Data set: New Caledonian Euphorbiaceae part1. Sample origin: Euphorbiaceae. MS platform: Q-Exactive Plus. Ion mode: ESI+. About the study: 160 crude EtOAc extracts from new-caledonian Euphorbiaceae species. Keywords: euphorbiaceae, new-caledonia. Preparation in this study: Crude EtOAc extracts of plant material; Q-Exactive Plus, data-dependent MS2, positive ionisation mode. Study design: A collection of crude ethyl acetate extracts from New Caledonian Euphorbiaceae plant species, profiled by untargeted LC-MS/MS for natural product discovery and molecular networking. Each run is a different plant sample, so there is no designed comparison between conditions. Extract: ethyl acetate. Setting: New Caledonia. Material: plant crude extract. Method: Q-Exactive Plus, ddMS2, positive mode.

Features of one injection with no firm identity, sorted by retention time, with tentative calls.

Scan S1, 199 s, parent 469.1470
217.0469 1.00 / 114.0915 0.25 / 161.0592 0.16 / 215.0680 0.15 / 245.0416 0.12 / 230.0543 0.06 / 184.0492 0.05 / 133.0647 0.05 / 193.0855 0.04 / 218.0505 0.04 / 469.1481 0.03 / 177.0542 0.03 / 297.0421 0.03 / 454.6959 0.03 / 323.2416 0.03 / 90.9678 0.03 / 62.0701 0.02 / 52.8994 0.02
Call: Not annotated.

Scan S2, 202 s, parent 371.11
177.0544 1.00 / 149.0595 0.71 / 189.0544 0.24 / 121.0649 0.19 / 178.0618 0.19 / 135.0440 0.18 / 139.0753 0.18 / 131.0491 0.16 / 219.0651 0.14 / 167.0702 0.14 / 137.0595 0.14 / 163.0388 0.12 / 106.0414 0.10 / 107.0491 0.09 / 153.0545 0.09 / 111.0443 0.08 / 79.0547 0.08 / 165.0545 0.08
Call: Low-mass fragments fit 79.0547 C6H7+.

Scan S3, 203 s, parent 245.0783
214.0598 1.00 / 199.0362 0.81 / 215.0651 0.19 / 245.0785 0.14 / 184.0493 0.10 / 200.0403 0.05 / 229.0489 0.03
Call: Unknown.

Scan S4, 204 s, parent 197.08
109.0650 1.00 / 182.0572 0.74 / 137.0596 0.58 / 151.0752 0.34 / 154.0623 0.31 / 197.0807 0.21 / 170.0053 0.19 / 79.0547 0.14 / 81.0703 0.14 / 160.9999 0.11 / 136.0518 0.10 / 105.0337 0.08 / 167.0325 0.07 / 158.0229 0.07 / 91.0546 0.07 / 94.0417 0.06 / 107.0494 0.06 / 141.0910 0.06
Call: Low-mass fragments fit 91.0546 C7H7+, 81.0703 C6H9+, 79.0547 C6H7+.

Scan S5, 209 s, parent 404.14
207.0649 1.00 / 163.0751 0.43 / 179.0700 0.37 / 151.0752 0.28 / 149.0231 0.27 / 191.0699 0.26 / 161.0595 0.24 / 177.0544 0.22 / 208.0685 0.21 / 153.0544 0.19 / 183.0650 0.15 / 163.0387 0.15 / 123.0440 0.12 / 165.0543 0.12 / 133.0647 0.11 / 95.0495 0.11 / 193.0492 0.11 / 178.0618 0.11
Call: Ion C21H23O8+, likely [M+H]+ of C21H22O8; structure open. The selected precursor is its M+1 isotope peak. Confidence 0.70.

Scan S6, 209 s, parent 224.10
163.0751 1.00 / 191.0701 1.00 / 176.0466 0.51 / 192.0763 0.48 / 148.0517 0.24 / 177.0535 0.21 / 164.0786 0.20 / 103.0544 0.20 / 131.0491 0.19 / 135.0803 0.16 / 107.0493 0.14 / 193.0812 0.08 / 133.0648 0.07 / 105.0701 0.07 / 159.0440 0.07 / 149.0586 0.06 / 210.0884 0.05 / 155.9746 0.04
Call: Ion formula C12H15O4+; adduct and structure open. The selected precursor is its M+1 isotope peak. Confidence 0.98.

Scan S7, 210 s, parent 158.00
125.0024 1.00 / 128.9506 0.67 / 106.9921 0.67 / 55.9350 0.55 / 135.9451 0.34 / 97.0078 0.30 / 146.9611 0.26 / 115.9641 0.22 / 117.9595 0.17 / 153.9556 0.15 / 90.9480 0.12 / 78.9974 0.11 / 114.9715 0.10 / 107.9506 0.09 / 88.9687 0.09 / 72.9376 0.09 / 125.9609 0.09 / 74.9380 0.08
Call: Likely inorganic or metal-containing ion. Confidence 0.80.

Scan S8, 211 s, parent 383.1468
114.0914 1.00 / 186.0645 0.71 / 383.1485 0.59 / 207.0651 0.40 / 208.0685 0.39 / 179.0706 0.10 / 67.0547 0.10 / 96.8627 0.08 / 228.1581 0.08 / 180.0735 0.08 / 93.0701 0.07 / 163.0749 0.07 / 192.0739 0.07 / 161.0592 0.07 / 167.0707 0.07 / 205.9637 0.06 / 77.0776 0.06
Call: Low-mass fragments fit 93.0701 C7H9+, 67.0547 C5H7+.

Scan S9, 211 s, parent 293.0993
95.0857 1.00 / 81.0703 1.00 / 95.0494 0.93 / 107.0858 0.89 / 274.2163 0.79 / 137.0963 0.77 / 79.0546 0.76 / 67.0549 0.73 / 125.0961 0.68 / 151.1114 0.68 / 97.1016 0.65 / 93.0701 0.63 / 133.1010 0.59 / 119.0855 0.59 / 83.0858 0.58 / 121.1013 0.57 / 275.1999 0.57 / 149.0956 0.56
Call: Low-mass fragments fit 133.1010 C10H13+, 121.1013 C9H13+, 119.0855 C9H11+, 107.0858 C8H11+, 97.1016 C7H13+, 95.0857 C7H11+, 95.0494 C6H7O+, 93.0701 C7H9+, 83.0858 C6H11+, 81.0703 C6H9+, 79.0546 C6H7+, 67.0549 C5H7+.

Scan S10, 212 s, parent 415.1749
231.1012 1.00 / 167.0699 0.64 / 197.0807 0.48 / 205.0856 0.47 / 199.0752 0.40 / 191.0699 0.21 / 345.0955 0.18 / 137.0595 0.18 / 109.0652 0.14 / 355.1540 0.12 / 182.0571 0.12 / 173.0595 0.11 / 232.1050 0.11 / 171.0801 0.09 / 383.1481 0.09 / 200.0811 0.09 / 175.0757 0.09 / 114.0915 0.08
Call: Low-mass fragments fit 109.0652 C7H9O+.

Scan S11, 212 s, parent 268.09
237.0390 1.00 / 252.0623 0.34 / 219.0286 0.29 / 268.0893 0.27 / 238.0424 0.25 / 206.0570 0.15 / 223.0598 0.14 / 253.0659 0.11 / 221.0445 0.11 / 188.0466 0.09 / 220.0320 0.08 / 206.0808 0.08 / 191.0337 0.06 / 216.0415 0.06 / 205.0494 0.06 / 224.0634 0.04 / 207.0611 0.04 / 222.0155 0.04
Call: Tentatively 5,6,7,8-Tetramethoxycoumarin, COc1c(OC)c(OC)c2oc(=O)ccc2c1OC (C13H14O6, [M+H]+). The selected precursor is its M+1 isotope peak. Confidence 0.50.

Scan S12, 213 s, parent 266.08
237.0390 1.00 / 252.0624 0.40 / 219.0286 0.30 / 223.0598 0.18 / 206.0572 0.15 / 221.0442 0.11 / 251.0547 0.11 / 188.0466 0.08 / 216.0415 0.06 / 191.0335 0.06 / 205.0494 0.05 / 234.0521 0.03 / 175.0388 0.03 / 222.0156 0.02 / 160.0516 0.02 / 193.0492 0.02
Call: Likely metal adduct ion. Confidence 0.72.

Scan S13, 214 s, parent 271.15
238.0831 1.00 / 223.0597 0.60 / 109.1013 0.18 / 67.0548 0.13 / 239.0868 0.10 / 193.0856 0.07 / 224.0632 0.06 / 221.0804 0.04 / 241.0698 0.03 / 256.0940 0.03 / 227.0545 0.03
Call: Low-mass fragments fit 109.1013 C8H13+, 67.0548 C5H7+.

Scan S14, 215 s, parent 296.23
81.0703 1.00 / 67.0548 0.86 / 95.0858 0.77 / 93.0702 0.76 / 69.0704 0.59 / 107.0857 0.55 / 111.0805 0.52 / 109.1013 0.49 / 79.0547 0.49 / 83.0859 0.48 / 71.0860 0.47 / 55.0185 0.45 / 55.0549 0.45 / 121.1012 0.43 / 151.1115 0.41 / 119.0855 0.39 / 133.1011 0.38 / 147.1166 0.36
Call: Tentatively the lipid FA 18:3;O (C18H30O3, [M+H]+). The selected precursor is its M+1 isotope peak. Confidence 0.66.

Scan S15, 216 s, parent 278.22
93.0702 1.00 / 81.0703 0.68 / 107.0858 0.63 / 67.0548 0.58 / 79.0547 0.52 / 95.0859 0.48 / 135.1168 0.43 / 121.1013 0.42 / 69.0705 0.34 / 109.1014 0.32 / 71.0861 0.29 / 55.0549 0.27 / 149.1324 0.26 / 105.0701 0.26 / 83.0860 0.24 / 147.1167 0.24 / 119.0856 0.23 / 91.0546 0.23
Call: Tentative composition C18H29O2+. The selected precursor is its M+1 isotope peak. Confidence 0.68.
